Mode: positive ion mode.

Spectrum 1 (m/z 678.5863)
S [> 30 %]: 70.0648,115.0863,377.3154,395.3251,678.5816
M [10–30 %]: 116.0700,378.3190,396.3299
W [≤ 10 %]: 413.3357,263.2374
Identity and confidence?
Fragments with one fitting formula: 116.0700 C5H10NO2+, 115.0863 C5H11N2O+, 70.0648 C4H8N+. Possible markers: 70.0648 (proline immonium). Elutes at 15.6 min.

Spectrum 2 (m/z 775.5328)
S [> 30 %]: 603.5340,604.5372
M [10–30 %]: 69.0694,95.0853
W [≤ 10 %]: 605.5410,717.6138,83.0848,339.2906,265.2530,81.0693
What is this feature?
Fragments with one fitting formula: 95.0853 C7H11+, 83.0848 C6H11+, 81.0693 C6H9+, 69.0694 C5H9+. Elutes at 19.2 min.

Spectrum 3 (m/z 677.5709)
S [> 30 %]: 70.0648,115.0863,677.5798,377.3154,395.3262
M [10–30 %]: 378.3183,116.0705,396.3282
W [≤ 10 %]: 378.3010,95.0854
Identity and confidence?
Fragments with one fitting formula: 116.0705 C5H10NO2+, 115.0863 C5H11N2O+, 95.0854 C7H11+, 70.0648 C4H8N+. Possible markers: 70.0648 (proline immonium). Elutes at 16.4 min.

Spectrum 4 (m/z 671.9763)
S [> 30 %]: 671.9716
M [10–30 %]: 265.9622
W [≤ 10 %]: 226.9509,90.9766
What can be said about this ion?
Reads as inorganic or metal-containing ion. Elutes at 21.6 min.

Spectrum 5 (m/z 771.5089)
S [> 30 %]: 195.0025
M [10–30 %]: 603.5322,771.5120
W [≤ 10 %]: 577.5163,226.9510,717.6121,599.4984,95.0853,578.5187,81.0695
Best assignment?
Best ion formula, uncertain: C40H77NaO10P+. Elutes at 18.6 min.
Assigned peaks: 771.5120: precursor | 195.0025: C3H9NaO6P+ | 95.0853: C7H11+

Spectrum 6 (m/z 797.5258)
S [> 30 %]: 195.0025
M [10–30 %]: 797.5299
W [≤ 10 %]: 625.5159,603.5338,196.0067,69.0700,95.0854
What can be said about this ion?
Best ion formula, uncertain: C42H79NaO10P+. Elutes at 17.7 min.
Assigned peaks: 797.5299: precursor | 195.0025: C3H9NaO6P+

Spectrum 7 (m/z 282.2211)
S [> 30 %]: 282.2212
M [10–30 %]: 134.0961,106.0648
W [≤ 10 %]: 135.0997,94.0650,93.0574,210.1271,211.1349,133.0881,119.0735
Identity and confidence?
Tentatively N-phenyl-4-(2,4,4-trimethylpentan-2-yl)aniline, CC(C)(C)CC(C)(C)c1ccc(Nc2ccccc2)cc1 (C20H27N, [M+H]+). Class: Benzene and substituted derivatives. Elutes at 19.0 min.
Assigned peaks: 282.2212: precursor | 210.1271: C15H16N+ (loss of C5H12) | 134.0961: C9H12N+ (loss of C11H16) | 106.0648: C7H8N+ (loss of C13H20) | 94.0650: C6H8N+ (loss of C14H20) | 93.0574: C6H7N+•
Ranked candidates for C20H27N [M+H]+: N-phenyl-4-(2,4,4-trimethylpentan-2-yl)aniline, CC(C)(C)CC(C)(C)c1ccc(Nc2ccccc2)cc1 (0.55) | DBDPA, CC(C)(C)c1ccc(Nc2ccc(C(C)(C)C)cc2)cc1 (0.10) | 4-(2-methylheptan-2-yl)-N-phenylaniline, CCCCCC(C)(C)c1ccc(Nc2ccccc2)cc1 (0.06) | other (0.29)

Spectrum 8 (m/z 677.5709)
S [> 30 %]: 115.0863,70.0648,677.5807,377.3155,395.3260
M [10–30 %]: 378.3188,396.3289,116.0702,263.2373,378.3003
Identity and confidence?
Fragments with one fitting formula: 116.0702 C5H10NO2+, 115.0863 C5H11N2O+, 70.0648 C4H8N+. Possible markers: 70.0648 (proline immonium). Elutes at 15.9 min.

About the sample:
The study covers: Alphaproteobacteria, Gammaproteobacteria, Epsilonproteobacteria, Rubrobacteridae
Acquired on: maXis
Preparation in this study: Cultures (100 mL, mostly ASW/HD 1:10) grown 3-5 days; biomass extracted with acetone, reconstituted in acetonitrile; UPLC C18 column, positive ESI, Bruker maXis HD QToF, data-dependent MS/MS.
Method: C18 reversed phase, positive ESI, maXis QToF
Extract: acetone extract of biomass
Material: bacterial cells
Data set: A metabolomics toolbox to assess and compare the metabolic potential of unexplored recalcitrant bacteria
